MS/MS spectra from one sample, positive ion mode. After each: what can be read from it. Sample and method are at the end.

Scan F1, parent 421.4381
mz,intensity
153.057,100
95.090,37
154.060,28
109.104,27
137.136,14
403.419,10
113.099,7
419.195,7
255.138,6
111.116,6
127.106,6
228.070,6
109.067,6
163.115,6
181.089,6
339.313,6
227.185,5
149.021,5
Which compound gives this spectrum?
Best ion formula, uncertain: C29H57O+. This ion alone may not settle the call. Much of the strong signal is not assigned to this ion. tR 9.0 min.

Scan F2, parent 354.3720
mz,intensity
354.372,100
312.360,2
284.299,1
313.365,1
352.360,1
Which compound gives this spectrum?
Best ion formula, uncertain: C23H48NO+. tR 9.3 min.

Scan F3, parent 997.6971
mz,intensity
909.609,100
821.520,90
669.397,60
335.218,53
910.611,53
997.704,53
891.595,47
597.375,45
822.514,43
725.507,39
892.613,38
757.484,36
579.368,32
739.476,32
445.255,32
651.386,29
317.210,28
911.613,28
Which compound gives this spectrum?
Best ion formula, uncertain: C61H99NaO7P+. This ion alone may not settle the call. tR 9.2 min.

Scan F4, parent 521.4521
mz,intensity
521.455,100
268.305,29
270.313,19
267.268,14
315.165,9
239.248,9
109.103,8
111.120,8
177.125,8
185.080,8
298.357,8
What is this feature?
Composition C31H62NaO4+; not identified further. This ion alone may not settle the call. tR 9.3 min.

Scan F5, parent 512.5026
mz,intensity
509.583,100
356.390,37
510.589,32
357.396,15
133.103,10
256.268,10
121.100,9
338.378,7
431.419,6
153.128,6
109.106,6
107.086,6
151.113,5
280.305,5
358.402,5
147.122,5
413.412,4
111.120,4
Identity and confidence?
Best ion formula, uncertain: C32H66NO3+. Much of the strong signal is not assigned to this ion. tR 9.4 min.

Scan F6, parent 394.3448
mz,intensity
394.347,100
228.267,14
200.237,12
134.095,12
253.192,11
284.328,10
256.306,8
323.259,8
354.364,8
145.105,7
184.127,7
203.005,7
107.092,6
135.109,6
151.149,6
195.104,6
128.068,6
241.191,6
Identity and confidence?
Best ion formula, uncertain: C28H44N+. This scan alone may not settle the call. tR 9.0 min.

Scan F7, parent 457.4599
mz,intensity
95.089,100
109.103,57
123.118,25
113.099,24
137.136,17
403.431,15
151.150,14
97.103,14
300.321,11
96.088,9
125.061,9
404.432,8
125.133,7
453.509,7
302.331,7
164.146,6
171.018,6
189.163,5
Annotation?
Main product ions: 403.431 C29H55+, 125.133 C9H17+, 123.118 C9H15+, 97.103 C7H13+. Ion C29H61O3+, likely [M+H]+ of C29H60O3; structure open. Much of the strong signal is not assigned to this ion. tR 9.0 min.

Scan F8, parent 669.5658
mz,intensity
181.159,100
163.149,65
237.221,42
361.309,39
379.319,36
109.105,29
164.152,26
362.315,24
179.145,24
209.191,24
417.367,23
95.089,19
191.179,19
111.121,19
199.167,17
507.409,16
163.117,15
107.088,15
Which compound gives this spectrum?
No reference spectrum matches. No formula scored well. Fragments with one fitting formula: 163.149 C12H19+. tR 9.2 min.

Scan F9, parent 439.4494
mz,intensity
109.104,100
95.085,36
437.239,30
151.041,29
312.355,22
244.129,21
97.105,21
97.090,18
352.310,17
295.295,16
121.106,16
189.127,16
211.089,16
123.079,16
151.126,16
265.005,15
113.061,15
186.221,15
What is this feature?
Best ion formula, uncertain: C29H59O2+. tR 9.4 min.

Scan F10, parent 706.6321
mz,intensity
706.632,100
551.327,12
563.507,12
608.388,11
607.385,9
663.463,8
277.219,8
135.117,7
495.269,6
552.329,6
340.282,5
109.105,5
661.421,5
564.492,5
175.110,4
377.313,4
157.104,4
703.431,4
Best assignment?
Best ion formula, uncertain: C42H85NNaO5+. This ion alone may not settle the call. tR 9.3 min.

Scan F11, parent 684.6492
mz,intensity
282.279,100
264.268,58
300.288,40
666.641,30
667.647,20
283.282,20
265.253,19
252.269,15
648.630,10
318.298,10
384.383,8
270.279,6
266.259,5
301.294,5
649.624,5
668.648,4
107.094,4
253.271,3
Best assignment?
Best ion formula, uncertain: C42H86NO5+. This scan alone may not settle the call. tR 9.2 min.

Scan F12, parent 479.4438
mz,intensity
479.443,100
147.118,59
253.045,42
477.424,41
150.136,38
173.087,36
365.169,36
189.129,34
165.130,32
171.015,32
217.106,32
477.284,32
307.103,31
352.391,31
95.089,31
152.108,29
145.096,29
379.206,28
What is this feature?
Best ion formula, uncertain: C29H60NaO3+. This ion alone may not settle the call. Much of the strong signal is not assigned to this ion. tR 9.0 min.

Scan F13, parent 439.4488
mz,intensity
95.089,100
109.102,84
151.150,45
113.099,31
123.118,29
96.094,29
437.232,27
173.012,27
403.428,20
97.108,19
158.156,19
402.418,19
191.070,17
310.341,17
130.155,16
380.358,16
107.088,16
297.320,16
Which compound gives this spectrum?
Best ion formula, uncertain: C29H59O2+. tR 9.0 min.

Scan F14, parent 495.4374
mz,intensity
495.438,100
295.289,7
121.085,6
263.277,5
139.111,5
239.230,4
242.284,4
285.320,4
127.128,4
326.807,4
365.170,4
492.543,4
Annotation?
Best ion formula, uncertain: C29H60NaO4+. This ion alone may not settle the call. tR 8.9 min.

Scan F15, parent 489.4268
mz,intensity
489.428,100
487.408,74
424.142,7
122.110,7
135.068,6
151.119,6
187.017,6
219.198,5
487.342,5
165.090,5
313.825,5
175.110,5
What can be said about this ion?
Best ion formula, uncertain: C30H58NaO3+. This ion alone may not settle the call. tR 9.4 min.

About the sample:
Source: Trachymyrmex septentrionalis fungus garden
Acquired on: maXis
Treatment: Trichoderma sp. JKS1884
Extract: dichloromethane:methanol 2:1
Time: day 2
Material: fungus garden
Title: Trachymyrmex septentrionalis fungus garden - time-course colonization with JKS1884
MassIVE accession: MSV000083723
